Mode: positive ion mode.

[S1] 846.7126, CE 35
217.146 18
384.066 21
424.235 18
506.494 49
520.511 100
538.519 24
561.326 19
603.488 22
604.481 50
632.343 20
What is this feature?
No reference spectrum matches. No formula scored well. Retention time: 9.2 min.

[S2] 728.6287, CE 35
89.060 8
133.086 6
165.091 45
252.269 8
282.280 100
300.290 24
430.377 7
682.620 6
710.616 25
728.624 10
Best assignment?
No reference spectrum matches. No formula scored well. Low-mass fragments fit 165.091 C10H13O2+, 89.060 C4H9O2+. The spectrum may be mixed. Retention time: 9.3 min.

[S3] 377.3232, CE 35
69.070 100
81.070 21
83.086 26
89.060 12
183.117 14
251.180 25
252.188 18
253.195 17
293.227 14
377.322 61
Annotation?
Likely formula C28H44O2 ([M+H-2H2O]+, ion C28H41+). Retention time: 9.2 min.
Chance of each structure for C28H44O2 [M+H-2H2O]+: 5,6-Epoxyergosterol, CC(C)C(C)C=CC(C)C1CCC2C3=CC4OC45CC(O)CCC5(C)C3CCC21C (20%); CC(C)C(C)C=CC(C)C1CCC2C3=CCC4(O)CC(O)CCC4(C)C3=CCC21C (in silico) (4%); CC(C)C(C)C=CC(C)C1CCC2C3=CC(O)C4=CC(O)CCC4(C)C3CCC21C (in silico) (4%); not listed (72%)
Annotated peaks: m/z 377.322 C28H41+ (precursor); m/z 293.227 C22H29+ (C6H12 lost); m/z 253.195 C19H25+; m/z 252.188 C19H24+•; m/z 251.180 C19H23+; m/z 183.117 C14H15+; m/z 83.086 C6H11+; m/z 81.070 C6H9+; m/z 69.070 C5H9+

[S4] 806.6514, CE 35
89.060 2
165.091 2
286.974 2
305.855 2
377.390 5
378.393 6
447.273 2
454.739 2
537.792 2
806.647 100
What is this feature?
Ion formula C46H89NNaO8+; adduct and structure open. Another ion of the same compound would help confirm this. Retention time: 9.2 min.

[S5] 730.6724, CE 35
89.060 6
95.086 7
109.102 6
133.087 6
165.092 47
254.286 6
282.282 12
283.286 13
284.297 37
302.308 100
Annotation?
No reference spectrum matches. No formula scored well. Low-mass fragments fit 109.102 C8H13+, 95.086 C7H11+, 89.060 C4H9O2+. Retention time: 9.2 min.

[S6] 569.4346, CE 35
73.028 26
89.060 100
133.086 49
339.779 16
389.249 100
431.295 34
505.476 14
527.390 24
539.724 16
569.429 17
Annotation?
Ion formula probably C35H62KO3+. Another ion of the same compound would help confirm this. Retention time: 9.2 min.

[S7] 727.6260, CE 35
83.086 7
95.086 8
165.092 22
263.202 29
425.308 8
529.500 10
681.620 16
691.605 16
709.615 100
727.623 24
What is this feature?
Ion formula probably C47H83O5+. This scan alone may not settle the call. Retention time: 9.2 min.
Annotated peaks: m/z 727.623 C47H83O5+ (precursor); m/z 709.615 C47H81O4+ (H2O lost); m/z 691.605 C47H79O3+ (2 H2O lost); m/z 681.620 C46H81O3+ (CH2O2 lost); m/z 529.500 C36H65O2+; m/z 165.092 C10H13O2+; m/z 95.086 C7H11+; m/z 83.086 C6H11+

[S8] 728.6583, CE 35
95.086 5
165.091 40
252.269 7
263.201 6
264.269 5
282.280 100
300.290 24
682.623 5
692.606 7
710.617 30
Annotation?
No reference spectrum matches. Tentative formulas, best first: C47H86NO4+ (score 0.28, explains 74%). Low-mass fragments fit 165.091 C10H13O2+. The spectrum may be mixed. Retention time: 9.2 min.

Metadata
Source: Homo sapiens
Instrument: Obitrap ID-X Tribrid
Time: 219 days post-mortem
Clinical group: deceased body donor
Decomposition stage: Skeletonised
Material: tibial bone
Method: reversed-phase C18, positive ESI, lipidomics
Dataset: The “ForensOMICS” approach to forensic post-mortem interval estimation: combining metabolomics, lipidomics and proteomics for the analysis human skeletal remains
